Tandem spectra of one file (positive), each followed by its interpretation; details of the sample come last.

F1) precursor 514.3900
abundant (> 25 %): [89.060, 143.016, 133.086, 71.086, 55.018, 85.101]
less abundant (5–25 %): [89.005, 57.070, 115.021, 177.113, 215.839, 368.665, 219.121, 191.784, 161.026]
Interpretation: Low-mass fragments fit 133.086 C6H13O3+, 89.060 C4H9O2+, 85.101 C6H13+, 71.086 C5H11+, 57.070 C4H9+, 55.018 C3H3O+. Possible markers: 133.086 (polyethylene glycol unit), 89.060 (polyethylene glycol unit). No confident formula. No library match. tR 355 s.

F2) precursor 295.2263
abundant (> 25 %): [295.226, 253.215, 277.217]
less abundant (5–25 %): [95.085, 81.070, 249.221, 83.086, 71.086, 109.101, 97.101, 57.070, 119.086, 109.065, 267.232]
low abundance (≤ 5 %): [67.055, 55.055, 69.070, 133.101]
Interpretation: Composition C18H31O3+; not identified further. tR 395 s.
Peak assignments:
- m/z 55.055 C4H7+
- m/z 57.070 C4H9+
- m/z 67.055 C5H7+
- m/z 69.070 C5H9+
- m/z 71.086 C5H11+
- m/z 81.070 C6H9+
- m/z 83.086 C6H11+
- m/z 95.085 C7H11+
- m/z 97.101 C7H13+
- m/z 109.065 C7H9O+
- m/z 109.101 C8H13+
- m/z 119.086 C9H11+
- m/z 133.101 C10H13+
- m/z 249.221 C17H29O+
- m/z 267.232 C17H31O2+
- m/z 277.217 C18H29O2+
- m/z 295.226 C18H31O3+ (precursor)

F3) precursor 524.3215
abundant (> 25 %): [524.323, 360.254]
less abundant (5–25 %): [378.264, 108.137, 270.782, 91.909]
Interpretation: Ion formula probably C28H46NO8+. tR 244 s.
Peak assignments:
- m/z 360.254 C22H34NO3+
- m/z 378.264 C22H36NO4+
- m/z 524.323 C28H46NO8+ (precursor)

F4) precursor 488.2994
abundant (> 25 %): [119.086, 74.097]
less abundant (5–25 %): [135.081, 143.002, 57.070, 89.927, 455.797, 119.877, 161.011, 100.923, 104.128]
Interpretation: Low-mass fragments fit 135.081 C9H11O+, 119.086 C9H11+, 74.097 C4H12N+, 57.070 C4H9+. Tentative formulas, best first: C28H42NO6+ 0.19. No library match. tR 335 s.

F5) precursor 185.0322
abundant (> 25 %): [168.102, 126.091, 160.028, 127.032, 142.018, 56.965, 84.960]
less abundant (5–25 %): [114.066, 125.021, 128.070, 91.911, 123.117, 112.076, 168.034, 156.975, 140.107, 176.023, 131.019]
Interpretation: Ion formula probably C5H10KN2O3+. This ion alone may not settle the call. Some main peaks are unassigned, so the spectrum may be mixed. tR 19 s.

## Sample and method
Organism: Homo sapiens
Acquired on: Q Exactive
Clinical group: sleep deprivation
Extract: methanol-water (4:1)
Method: C18 positive mode Q Exactive
Material: blood plasma
Sampling clock time: 5:20
Time: Visit1
Dataset: ONR Primary - Human-Plasma
Repository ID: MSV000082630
